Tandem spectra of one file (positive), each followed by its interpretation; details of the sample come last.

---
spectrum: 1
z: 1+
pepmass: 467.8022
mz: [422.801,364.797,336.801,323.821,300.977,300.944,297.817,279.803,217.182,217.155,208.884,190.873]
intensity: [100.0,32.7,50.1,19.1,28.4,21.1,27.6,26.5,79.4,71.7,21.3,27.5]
Likely inorganic or metal-containing ion. RT 2.9 min. Energy setting: 40.

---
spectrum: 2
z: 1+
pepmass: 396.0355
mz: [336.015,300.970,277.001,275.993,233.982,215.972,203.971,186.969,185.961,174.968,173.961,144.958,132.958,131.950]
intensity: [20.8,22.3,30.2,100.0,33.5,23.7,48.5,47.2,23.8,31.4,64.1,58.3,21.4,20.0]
Likely inorganic or metal-containing ion. RT 3.0 min. Energy setting: 40.

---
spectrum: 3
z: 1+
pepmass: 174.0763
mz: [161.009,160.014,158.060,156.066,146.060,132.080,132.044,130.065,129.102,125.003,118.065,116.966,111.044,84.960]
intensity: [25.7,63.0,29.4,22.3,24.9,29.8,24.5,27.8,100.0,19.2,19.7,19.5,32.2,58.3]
Tentative composition C7H12NO4+. This ion alone may not settle the call. Much of the strong signal is not assigned to this ion. The spectrum may be mixed. RT 3.0 min. Energy setting: 40.

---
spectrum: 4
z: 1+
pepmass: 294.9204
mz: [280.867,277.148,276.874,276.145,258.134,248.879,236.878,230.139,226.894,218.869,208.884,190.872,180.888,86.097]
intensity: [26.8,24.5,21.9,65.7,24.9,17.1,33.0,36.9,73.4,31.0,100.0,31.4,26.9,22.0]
Likely inorganic or metal-containing ion. A better scan would help confirm this. The spectrum may be mixed. RT 3.0 min. Energy setting: 40.

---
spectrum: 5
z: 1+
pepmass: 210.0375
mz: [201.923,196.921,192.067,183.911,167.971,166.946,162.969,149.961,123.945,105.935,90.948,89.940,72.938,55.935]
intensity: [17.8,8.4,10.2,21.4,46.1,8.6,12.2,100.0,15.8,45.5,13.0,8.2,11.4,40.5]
Likely inorganic or metal-containing ion. The spectrum may be mixed. RT 3.0 min. Energy setting: 40.

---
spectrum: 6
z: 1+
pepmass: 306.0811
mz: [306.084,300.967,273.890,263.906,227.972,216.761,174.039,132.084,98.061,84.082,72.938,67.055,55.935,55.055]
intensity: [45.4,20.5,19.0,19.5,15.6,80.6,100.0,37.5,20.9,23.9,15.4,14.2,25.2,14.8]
Mass differences fit C5H8O4 to 174.039. Small ions: 98.061 C5H8NO+, 84.082 C5H10N+, 67.055 C5H7+. Often a marker: 84.082 (lysine or pipecolate immonium); isomers are possible. The spectrum may be mixed. RT 3.0 min. Energy setting: 40.

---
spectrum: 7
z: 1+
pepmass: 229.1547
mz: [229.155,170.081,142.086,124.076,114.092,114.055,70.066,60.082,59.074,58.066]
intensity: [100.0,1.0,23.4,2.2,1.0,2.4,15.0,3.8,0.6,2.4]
annotation: ["precursor","C8H12NO3+ (C3H9N lost)","C7H12NO2+ (C4H9NO lost)","C7H10NO+","C6H12NO+","C5H8NO2+","C4H8N+ pyrrolinium (proline/pyrrolidine immonium)","C3H10N+ protonated trimethylamine",null,"C3H8N+"]
[M]+ of C11H21N2O3, probably Tmap, CC(C(=O)N1CCCC1C(=O)[O-])[N+](C)(C)C. RT 3.0 min. Energy setting: 40.
Possible structures for C11H20N2O3 [M]+ (probability): Tmap, CC(C(=O)N1CCCC1C(=O)[O-])[N+](C)(C)C, p=0.71; other, p=0.29

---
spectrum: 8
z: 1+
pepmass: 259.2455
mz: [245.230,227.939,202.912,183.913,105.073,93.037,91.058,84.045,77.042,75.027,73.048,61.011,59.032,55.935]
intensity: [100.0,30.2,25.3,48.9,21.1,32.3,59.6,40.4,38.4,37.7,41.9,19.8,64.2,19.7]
Not annotated. RT 3.0 min. Energy setting: 40.

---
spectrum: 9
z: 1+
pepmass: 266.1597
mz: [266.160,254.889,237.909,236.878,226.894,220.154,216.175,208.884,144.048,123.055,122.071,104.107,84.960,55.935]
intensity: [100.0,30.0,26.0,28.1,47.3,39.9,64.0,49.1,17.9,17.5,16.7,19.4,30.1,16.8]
Tentative composition C11H24NO6+. The call may need more than this one scan. Much of the strong signal is not assigned to this ion. The spectrum may be mixed. RT 3.0 min. Energy setting: 40.

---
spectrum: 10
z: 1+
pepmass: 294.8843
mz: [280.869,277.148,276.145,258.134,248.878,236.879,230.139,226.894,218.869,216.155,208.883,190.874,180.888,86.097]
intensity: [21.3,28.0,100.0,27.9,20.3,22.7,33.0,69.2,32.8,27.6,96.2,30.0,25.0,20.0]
Likely iron adduct ion: Fe2C4H7O8+. The spectrum may be mixed. RT 3.0 min. Energy setting: 40.

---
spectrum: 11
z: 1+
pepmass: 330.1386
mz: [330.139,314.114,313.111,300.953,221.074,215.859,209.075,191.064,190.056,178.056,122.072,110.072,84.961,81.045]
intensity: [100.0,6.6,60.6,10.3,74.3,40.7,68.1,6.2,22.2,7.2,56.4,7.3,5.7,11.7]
Formula candidates: C16H20N5OS+, score 0.89. Top candidate: [M+H]+ of C16H19N5OS. If C16H20N5OS+: fragment formulas: 313.111 C16H17N4OS+, 209.075 C10H13N2OS+, 191.064 C10H11N2S+, 122.072 C6H8N3+, 110.072 C5H8N3+, 81.045 C4H5N2+. RT 3.0 min. Energy setting: 40.

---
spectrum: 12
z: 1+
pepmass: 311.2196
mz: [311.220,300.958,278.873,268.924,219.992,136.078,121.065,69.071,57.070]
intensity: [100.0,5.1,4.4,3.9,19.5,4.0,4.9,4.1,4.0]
Tentative composition C16H32NaO4+. This ion alone may not settle the call. RT 3.0 min. Energy setting: 40.

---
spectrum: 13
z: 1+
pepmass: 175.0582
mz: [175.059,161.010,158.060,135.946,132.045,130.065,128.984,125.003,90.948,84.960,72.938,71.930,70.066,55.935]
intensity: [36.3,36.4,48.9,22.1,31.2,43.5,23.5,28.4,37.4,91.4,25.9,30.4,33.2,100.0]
Small ions: 70.066 C4H8N+. Often a marker: 70.066 (proline immonium); isomers are possible. The spectrum may be mixed. RT 3.0 min. Energy setting: 40.

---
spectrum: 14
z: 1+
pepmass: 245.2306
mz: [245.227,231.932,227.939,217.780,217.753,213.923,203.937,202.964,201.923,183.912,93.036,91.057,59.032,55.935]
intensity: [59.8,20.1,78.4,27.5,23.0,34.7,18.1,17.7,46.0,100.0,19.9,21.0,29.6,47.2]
Unknown. The spectrum may be mixed. RT 3.0 min. Energy setting: 40.

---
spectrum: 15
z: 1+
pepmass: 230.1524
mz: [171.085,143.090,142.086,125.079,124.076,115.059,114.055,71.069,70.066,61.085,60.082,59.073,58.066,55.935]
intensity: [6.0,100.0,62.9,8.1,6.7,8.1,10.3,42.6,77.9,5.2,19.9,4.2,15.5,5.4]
Small ions: 124.076 C7H10NO+, 70.066 C4H8N+, 60.082 C3H10N+, 58.066 C3H8N+. Often a marker: 70.066 (proline immonium); isomers are possible. The spectrum may be mixed. RT 3.0 min. Energy setting: 40.

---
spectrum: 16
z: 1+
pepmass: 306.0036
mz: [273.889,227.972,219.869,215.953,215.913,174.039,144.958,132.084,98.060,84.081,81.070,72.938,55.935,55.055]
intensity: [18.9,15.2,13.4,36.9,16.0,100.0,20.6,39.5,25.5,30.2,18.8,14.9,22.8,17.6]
Small ions: 98.060 C5H8NO+, 84.081 C5H10N+, 81.070 C6H9+, 55.055 C4H7+. Often a marker: 84.081 (lysine or pipecolate immonium); isomers are possible. The spectrum may be mixed. RT 3.0 min. Energy setting: 40.

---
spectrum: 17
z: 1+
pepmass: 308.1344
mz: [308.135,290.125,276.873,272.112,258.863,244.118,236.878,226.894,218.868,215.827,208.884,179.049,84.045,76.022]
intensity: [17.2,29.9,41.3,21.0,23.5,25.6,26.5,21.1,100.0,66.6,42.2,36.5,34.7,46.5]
Small ions: 84.045 C4H6NO+. Often a marker: 84.045 (glutamate or glutamine fragment); isomers are possible. The spectrum may be mixed. RT 3.0 min. Energy setting: 40.

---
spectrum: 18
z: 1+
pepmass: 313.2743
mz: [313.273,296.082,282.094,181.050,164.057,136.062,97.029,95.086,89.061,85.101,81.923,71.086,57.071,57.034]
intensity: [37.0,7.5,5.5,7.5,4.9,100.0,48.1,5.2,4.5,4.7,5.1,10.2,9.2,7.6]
Tentative composition C19H37O3+. The call may need more than this one scan. RT 3.0 min. Energy setting: 40.

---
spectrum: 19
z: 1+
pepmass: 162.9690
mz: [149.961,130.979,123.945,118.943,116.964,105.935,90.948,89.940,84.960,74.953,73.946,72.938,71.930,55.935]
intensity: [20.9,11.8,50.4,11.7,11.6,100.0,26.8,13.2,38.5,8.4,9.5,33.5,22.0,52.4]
Likely inorganic or metal-containing ion. The spectrum may be mixed. RT 3.0 min. Energy setting: 40.

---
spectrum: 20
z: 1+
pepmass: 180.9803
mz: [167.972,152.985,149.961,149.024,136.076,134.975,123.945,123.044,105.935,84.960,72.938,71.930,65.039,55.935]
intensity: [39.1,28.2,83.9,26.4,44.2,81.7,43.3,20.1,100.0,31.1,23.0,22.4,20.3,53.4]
Likely inorganic or metal-containing ion. The spectrum may be mixed. RT 3.0 min. Energy setting: 40.

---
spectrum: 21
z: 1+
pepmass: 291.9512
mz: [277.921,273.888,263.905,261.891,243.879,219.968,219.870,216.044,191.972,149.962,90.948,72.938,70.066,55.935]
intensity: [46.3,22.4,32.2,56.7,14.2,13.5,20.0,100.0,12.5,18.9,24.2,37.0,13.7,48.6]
Likely inorganic or metal-containing ion. RT 3.0 min. Energy setting: 40.

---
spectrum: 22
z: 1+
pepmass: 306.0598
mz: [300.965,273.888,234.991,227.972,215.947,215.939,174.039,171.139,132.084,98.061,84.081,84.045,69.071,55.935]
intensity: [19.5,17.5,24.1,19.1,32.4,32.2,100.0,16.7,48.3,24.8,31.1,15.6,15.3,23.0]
Tentative composition C10H13KN5O4+. This ion alone may not settle the call. The spectrum may be mixed. RT 3.0 min. Energy setting: 40.

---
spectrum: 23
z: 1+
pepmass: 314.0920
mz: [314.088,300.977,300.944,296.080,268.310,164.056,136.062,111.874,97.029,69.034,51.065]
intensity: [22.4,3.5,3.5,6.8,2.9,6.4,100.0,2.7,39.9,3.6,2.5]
annotation: [null,null,null,null,null,"C6H6N5O+",null,null,"C5H5O2+",null,null]
[M+H]+ of C11H15N5O4S, probably 5'-Deoxy-5'-(methylsulfinyl)adenosine, C[S+]([O-])CC1OC(n2cnc3c(N)ncnc32)C(O)C1O. RT 3.0 min. Energy setting: 40.
Possible structures for C11H15N5O4S [M+H]+ (probability): 5'-Deoxy-5'-(methylsulfinyl)adenosine, C[S+]([O-])CC1OC(n2cnc3c(N)ncnc32)C(O)C1O, p=0.71; other, p=0.29

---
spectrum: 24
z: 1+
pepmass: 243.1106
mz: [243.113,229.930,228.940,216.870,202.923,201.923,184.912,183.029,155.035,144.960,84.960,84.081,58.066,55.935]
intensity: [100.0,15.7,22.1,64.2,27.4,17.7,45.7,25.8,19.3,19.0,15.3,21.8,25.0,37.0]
Composition C12H16N2NaO2+; not identified further. This ion alone may not settle the call. The spectrum may be mixed. RT 3.0 min. Energy setting: 40.

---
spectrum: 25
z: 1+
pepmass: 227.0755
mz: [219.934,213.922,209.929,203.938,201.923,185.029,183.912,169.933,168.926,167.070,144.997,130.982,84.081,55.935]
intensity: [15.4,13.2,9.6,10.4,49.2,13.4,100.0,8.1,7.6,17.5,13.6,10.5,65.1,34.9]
No annotation. The spectrum may be mixed. RT 3.0 min. Energy setting: 40.

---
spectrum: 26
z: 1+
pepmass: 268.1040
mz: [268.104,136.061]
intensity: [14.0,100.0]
[M+H]+ of C10H13N5O4, probably Adenosine, Nc1ncnc2c1ncn2C1OC(CO)C(O)C1O. RT 3.0 min. Energy setting: 40.
Possible structures for C10H13N5O4 [M+H]+ (probability): Adenosine, Nc1ncnc2c1ncn2C1OC(CO)C(O)C1O, p=0.75; other, p=0.25

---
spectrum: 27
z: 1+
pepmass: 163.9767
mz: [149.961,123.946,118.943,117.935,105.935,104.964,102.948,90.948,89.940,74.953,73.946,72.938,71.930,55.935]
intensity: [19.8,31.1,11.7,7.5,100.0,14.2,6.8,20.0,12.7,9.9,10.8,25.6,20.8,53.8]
Likely inorganic or metal-containing ion. RT 3.0 min. Energy setting: 40.

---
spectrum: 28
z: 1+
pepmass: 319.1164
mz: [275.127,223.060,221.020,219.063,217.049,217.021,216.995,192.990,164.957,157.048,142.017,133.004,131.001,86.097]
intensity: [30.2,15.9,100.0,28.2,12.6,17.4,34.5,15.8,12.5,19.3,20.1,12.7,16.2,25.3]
Mass differences fit CO2 to 275.127. Small ions: 86.097 C5H12N+. Often a marker: 86.097 (leucine or isoleucine immonium); isomers are possible. RT 3.0 min. Energy setting: 40.

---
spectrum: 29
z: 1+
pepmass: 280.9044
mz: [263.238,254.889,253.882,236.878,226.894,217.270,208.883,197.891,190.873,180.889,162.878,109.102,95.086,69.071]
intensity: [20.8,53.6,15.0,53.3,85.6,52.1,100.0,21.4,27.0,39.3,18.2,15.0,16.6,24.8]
Likely inorganic or metal-containing ion. The spectrum may be mixed. RT 3.0 min. Energy setting: 40.

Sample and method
Species: Triticum aestivum
MS platform: Thermo Q Exactive HF-X Orbitrap
Sample metadata: extract: 80% methanol; method: positive polarity, C18; material: grain; strain: Zhoumai 22; chromatography: Reversed phase; Thermo Hypersil GOLD C18 (100 x 2.1mm, 1.9um); cultivar: ZM22
Project: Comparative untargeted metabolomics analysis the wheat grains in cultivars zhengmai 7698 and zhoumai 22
